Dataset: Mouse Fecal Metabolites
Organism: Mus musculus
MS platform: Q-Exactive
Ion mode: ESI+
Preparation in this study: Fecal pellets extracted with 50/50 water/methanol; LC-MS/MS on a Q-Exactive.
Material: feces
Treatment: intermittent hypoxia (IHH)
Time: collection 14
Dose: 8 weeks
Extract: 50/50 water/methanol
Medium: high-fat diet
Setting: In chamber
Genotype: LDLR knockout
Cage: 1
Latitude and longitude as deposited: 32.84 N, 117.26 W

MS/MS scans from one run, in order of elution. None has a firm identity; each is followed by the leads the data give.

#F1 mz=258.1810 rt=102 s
{"mz": [86.0965, 72.0811, 84.0808, 70.0654, 129.1040, 120.0823, 147.1148, 110.0715, 130.0879, 69.0708, 143.1197, 214.0999, 157.1349, 84.0450, 55.0550, 60.0451, 74.0607, 100.1132, 112.0766], "RelativeIntensity": [100.0, 45.1, 42.1, 40.3, 26.7, 25.8, 24.2, 20.2, 18.1, 11.3, 9.8, 8.5, 5.5, 5.0, 5.0, 5.0, 4.5, 4.2, 4.1], "label": ["C5H12N+ loss of C7H12N2O3", "C4H10N+ loss of C8H14N2O3", "C5H10N+ loss of C7H14N2O3", "C4H8N+ loss of C8H16N2O3", "", "", "", "C5H8N3+ loss of C7H16O3", "", "C5H9+ loss of C7H15N3O3", "", "", "", "C4H6NO+ loss of C8H18N2O2", "C4H7+", "C2H6NO+ loss of C10H18N2O2", "C3H8NO+ loss of C9H16N2O2", "", ""]}
Result: C12H24N3O3+; most likely C12H23N3O3 as [M+H]+. No structure assigned. This scan alone may not settle the call.

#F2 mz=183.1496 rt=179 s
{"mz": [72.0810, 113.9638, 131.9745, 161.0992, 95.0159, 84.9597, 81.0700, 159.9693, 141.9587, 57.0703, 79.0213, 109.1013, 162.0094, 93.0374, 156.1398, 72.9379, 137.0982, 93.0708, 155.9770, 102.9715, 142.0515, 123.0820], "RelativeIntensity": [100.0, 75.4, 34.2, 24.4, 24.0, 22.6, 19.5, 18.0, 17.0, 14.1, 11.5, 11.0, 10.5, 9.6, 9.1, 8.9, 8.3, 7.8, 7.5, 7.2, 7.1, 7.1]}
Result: C10H19N2O+; most likely C10H18N2O as [M+H]+. No structure assigned. Much of the strong signal is not assigned to this ion.

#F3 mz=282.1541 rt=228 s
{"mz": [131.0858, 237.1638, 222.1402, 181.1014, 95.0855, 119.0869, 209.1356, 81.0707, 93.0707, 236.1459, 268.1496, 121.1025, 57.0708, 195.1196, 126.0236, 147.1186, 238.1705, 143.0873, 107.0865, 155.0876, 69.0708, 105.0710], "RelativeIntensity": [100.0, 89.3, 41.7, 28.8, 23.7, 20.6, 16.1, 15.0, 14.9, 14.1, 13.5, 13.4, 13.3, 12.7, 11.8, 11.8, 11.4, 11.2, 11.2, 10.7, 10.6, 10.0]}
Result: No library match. No formula scored well. Small ions: 131.0858 C10H11+, 107.0865 C8H11+, 95.0855 C7H11+, 93.0707 C7H9+, 81.0707 C6H9+, 69.0708 C5H9+, 57.0708 C4H9+.

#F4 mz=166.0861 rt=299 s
{"mz": [120.0809, 84.9597, 124.0871, 107.0855, 95.0491, 102.9704, 125.0836, 126.0564, 148.0889, 107.0604, 125.0727, 149.0962, 120.9808, 121.1026, 83.0612, 121.0856, 142.9687, 150.0680, 107.0502, 105.0709, 149.0726, 79.0550], "RelativeIntensity": [100.0, 61.1, 52.0, 42.9, 19.6, 15.8, 15.1, 10.4, 10.1, 10.0, 10.0, 9.2, 8.9, 7.5, 7.1, 7.0, 6.3, 6.3, 6.3, 6.2, 6.1, 5.3], "label": ["C8H10N+ loss of CH2O2", "", "", "C8H11+ loss of CHNO2", "C6H7O+ loss of C3H5NO", "", "", "", "", "", "", "", "", "", "", "", "", "", "", "", "", "C6H7+ loss of C3H5NO2"]}
Result: [M+H]+ of C9H11NO2; probably Phenylalanine, NC(Cc1ccccc1)C(=O)O or a near isomer.
Chance of each structure for C9H11NO2 [M+H]+: 0.42 Phenylalanine, NC(Cc1ccccc1)C(=O)O; 0.58 none of these

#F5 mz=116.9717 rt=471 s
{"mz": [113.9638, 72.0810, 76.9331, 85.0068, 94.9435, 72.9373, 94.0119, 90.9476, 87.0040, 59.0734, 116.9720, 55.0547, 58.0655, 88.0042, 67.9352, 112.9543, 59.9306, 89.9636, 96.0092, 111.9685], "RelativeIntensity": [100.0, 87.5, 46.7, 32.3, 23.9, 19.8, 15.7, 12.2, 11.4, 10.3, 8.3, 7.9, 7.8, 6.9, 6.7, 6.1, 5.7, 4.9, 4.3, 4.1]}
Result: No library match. No formula scored well.
